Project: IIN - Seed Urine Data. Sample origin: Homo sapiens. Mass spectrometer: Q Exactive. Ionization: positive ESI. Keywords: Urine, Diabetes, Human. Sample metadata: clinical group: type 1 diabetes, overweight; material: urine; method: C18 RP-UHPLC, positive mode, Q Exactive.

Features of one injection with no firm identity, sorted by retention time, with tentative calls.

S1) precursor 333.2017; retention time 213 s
60.0812 28 C3H10N+
67.0546 26 C5H7+
68.0578 11
81.0700 13 C6H9+
85.0285 100 C4H5O2+
86.0317 8
107.0853 8 C8H11+
109.1012 76 C8H13+
110.1045 48
111.1078 17
123.1168 9 C9H15+
125.0959 7 C8H13O+
127.1116 32 C8H15O+
128.1150 28
129.1171 11
130.0500 12 C5H8NO3+
133.1011 8 C10H13+
135.1163 15 C10H15+
144.1015 8 C7H14NO2+
202.1065 7 C9H16NO4+
273.1226 23
333.2013 57 C15H29N2O6+ precursor
Interpretation: Best ion formula, uncertain: C15H29N2O6+.

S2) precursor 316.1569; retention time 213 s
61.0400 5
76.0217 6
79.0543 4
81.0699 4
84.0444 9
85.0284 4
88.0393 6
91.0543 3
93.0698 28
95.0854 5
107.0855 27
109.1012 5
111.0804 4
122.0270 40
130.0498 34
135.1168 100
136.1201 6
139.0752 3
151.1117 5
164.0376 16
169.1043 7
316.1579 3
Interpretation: Candidate ion formulas, none certain: C15H26NO4S+ (93% of fragment height). If right, neutral C15H25NO4S, [M+H]+. Under C15H26NO4S+: fragments: 169.1043 C10H17S+, 164.0376 C5H10NO3S+, 151.1117 C10H15O+, 135.1168 C10H15+, 130.0498 C5H8NO3+, 122.0270 C3H8NO2S+, 109.1012 C8H13+, 107.0855 C8H11+, 95.0854 C7H11+, 93.0698 C7H9+, 88.0393 C3H6NO2+, 85.0284 C4H5O2+, 84.0444 C4H6NO+, 79.0543 C6H7+, 76.0217 C2H6NS+.

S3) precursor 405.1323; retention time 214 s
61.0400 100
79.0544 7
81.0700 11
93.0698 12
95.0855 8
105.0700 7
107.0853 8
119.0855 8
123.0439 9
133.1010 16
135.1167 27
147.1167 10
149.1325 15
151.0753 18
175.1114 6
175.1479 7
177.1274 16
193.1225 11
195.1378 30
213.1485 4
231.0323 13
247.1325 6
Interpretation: Small ions: 149.1325 C11H17+, 147.1167 C11H15+, 135.1167 C10H15+, 133.1010 C10H13+, 123.0439 C7H7O2+, 119.0855 C9H11+, 107.0853 C8H11+, 105.0700 C8H9+, 95.0855 C7H11+, 93.0698 C7H9+, 81.0700 C6H9+, 79.0544 C6H7+. Candidate ion formulas, none certain: C16H25N2O8S+ (100% of fragment height).

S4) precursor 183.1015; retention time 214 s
67.0546 31 C5H7+
69.0338 23 C4H5O+
81.0335 13 C5H5O+
81.0699 15 C6H9+
91.0542 21 C7H7+ (loss of C3H8O3)
93.0698 34 C7H9+ (loss of C3H6O3)
95.0855 100 C7H11+ (loss of C3H4O3)
105.0335 14 C7H5O+ (loss of C3H10O2)
109.0647 17 C7H9O+ (loss of C3H6O2)
109.1012 39 C8H13+ (loss of C2H2O3)
113.9637 83
119.0855 48 C9H11+ (loss of CH2O2 + H2O)
124.0757 11
131.9742 46
137.0960 56 C9H13O+ (loss of CH2O2)
138.0912 13
140.0406 14
147.0806 12 C10H11O+ (loss of 2 H2O)
159.9689 19
165.0906 35 C10H13O2+ (loss of H2O)
181.0512 37
183.1007 26 C10H15O3+ precursor
Interpretation: Ion C10H15O3+, likely [M+H]+ of C10H14O3; structure open.

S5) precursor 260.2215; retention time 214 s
61.0400 32
69.0702 13 C5H9+
81.0699 23 C6H9+
83.0857 15 C6H11+
93.0697 14 C7H9+
95.0854 23 C7H11+
97.1011 14 C7H13+
105.0700 16 C8H9+
107.0854 15 C8H11+
109.1010 20 C8H13+
119.0854 13 C9H11+
120.0806 22
121.1009 13 C9H13+
133.1012 13 C10H13+
168.1390 18
188.1188 10
189.0546 13
189.1635 13 C14H21+ (loss of H9NO3)
216.1131 14
224.2009 86 C14H26NO+ (loss of 2 H2O)
242.2113 100 C14H28NO2+ (loss of H2O)
260.2215 63 C14H30NO3+ precursor
Interpretation: Best ion formula, uncertain: C14H30NO3+.

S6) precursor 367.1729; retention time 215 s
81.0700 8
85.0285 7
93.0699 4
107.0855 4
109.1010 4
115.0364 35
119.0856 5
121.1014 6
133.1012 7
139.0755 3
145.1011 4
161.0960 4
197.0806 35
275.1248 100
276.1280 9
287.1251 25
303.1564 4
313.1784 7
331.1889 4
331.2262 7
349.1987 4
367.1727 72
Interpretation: Small ions: 133.1012 C10H13+, 121.1014 C9H13+, 85.0285 C4H5O2+, 81.0700 C6H9+. Candidate ion formulas, none certain: C17H28NaO7+ (81% of fragment height).

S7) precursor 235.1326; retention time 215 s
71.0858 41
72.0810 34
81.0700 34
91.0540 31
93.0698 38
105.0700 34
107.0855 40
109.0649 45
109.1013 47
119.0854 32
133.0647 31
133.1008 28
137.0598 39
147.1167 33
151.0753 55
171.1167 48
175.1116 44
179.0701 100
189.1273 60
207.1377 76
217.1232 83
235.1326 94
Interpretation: Losses from the precursor: H2O to 217.1232, CO to 207.1377, CH2O2 to 189.1273, C4H8 to 179.0701. Small ions: 171.1167 C13H15+, 147.1167 C11H15+, 133.1008 C10H13+, 119.0854 C9H11+, 109.1013 C8H13+, 109.0649 C7H9O+, 107.0855 C8H11+, 105.0700 C8H9+, 93.0698 C7H9+, 91.0540 C7H7+, 81.0700 C6H9+, 72.0810 C4H10N+, 71.0858 C5H11+. Possible markers: 91.0540 (benzyl or tropylium).

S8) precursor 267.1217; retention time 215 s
55.0183 21 C3H3O+
56.0499 30
91.0542 70 C7H7+
101.0232 38 C4H5O3+
104.0528 100
107.0855 15 C8H11+
133.0317 42
149.0961 87 C10H13O+
150.0583 78
153.0544 17 C8H9O3+
165.0546 77 C9H9O3+
174.0912 25
185.0962 14 C13H13O+ (loss of CH6O4)
189.0908 38 C12H13O2+ (loss of C2H6O3)
203.1065 89 C13H15O2+ (loss of CH2O2 + H2O)
207.1014 79 C12H15O3+ (loss of C2H4O2)
211.0599 20 C10H11O5+ (loss of C4H8)
220.0969 45
221.1173 46 C13H17O3+ (loss of CH2O2)
231.1015 43 C14H15O3+ (loss of 2 H2O)
249.1120 24 C14H17O4+ (loss of H2O)
267.1221 63 C14H19O5+ precursor
Interpretation: Best ion formula, uncertain: C14H19O5+. This ion alone may not settle the call.

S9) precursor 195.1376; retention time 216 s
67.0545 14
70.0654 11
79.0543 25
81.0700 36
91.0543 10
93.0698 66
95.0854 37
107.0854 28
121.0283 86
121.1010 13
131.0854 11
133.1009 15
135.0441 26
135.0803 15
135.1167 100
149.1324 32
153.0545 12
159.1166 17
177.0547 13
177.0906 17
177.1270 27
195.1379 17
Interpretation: Losses from the precursor: H2O to 177.1270, 2 H2O to 159.1166, CH2O2 to 149.1324, C2H4O2 to 135.1167. Small ions: 149.1324 C11H17+, 135.1167 C10H15+, 135.0803 C9H11O+, 133.1009 C10H13+, 121.1010 C9H13+, 107.0854 C8H11+, 95.0854 C7H11+, 93.0698 C7H9+, 91.0543 C7H7+, 81.0700 C6H9+, 79.0543 C6H7+, 67.0545 C5H7+.

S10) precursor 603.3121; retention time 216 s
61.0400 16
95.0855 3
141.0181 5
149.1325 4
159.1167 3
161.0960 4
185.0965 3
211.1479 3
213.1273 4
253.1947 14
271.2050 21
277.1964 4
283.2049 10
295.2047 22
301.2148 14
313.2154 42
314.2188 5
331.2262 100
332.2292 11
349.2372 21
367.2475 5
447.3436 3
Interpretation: Candidate ion formulas, none certain: C28H47N2O12+ (100% of fragment height).

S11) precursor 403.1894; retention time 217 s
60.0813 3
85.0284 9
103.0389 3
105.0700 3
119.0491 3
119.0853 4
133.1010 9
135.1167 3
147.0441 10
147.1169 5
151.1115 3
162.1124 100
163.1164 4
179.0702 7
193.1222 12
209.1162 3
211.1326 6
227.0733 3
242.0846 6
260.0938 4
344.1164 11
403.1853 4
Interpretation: Losses from the precursor: C3H9N to 344.1164. Small ions: 162.1124 C7H16NO3+, 133.1010 C10H13+, 85.0284 C4H5O2+. Candidate ion formulas, none certain: C18H31N2O6S+ (96% of fragment height).

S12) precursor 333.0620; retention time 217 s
67.0545 10 C5H7+
79.0542 18 C6H7+
81.0699 26 C6H9+
85.0284 19 C4H5O2+
88.0392 11 C3H6NO2+
91.0541 12 C7H7+
93.0698 21 C7H9+
95.0858 18 C7H11+
97.0107 12 C5H5S+
105.0699 17 C8H9+
107.0855 12 C8H11+
109.1012 14 C8H13+
121.1012 13 C9H13+
133.1012 17 C10H13+
135.1168 24
162.0219 11 C5H8NO3S+
167.0892 36
171.1167 14
208.1161 10
217.1225 12
268.1367 13
333.0627 100 C12H14N4NaO4S+ precursor
Interpretation: Ion formula C12H14N4NaO4S+; adduct and structure open. This ion alone may not settle the call.

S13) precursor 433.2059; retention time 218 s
69.0701 8 C5H9+
81.0700 27 C6H9+
91.0542 20 C7H7+
93.0699 14 C7H9+
95.0855 17 C7H11+
105.0698 27 C8H9+
107.0854 14 C8H11+
109.1013 9 C8H13+
119.0854 28 C9H11+
121.1012 11 C9H13+
131.0854 13 C10H11+
133.1011 100 C10H13+
135.1167 10 C10H15+
145.0646 14 C10H9O+
147.1166 23 C11H15+
161.1326 15 C12H17+
173.0596 16 C11H9O2+
175.1482 20 C13H19+
185.1328 8 C14H17+
203.1429 31 C14H19O+
221.1537 27 C14H21O2+
258.1479 19
Interpretation: Ion C20H33O10+, likely [M+H]+ of C20H32O10; structure open. This scan alone may not settle the call.

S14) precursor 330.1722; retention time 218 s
60.0812 25 C3H10N+
67.0545 22 C5H7+
81.0700 41 C6H9+
85.0284 100 C4H5O2+
91.0541 20 C7H7+
93.0698 19 C7H9+
105.0699 24 C8H9+
109.1011 34 C8H13+
123.1167 40 C9H15+
127.1117 22 C8H15O+
133.0647 22 C9H9O+
133.1011 14 C10H13+
141.1272 16 C9H17O+
147.1167 17 C11H15+
157.1012 24 C12H13+
171.1168 53 C13H15+
175.1115 22 C12H15O+
189.1272 37 C13H17O+
199.1115 24 C14H15O+
217.1223 56 C14H17O2+
235.1329 29 C14H19O3+ (loss of C2H9NOS)
313.1461 29 C16H25O4S+ (loss of NH3)
Interpretation: Best ion formula, uncertain: C16H28NO4S+. This scan alone may not settle the call.

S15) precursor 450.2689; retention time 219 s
81.0700 71 C6H9+
95.0855 78 C7H11+
105.0698 44 C8H9+
107.0490 96 C7H7O+
107.0855 42 C8H11+
109.1011 62 C8H13+
119.0855 87 C9H11+
123.0803 37 C8H11O+
127.1117 60 C8H15O+
133.1011 44 C10H13+
135.1167 87 C10H15+
141.0181 48 C6H5O4+
147.1167 39 C11H15+
161.1323 66 C12H17+
175.1480 48 C13H19+
189.0545 45 C11H9O3+
203.1431 61 C14H19O+
203.1794 100 C15H23+
221.1540 86 C14H21O2+
221.1894 65 C15H25O+
239.1640 53 C14H23O3+
274.1432 86
Interpretation: Ion C21H40NO9+, likely [M+NH4]+ of C21H36O9; structure open.
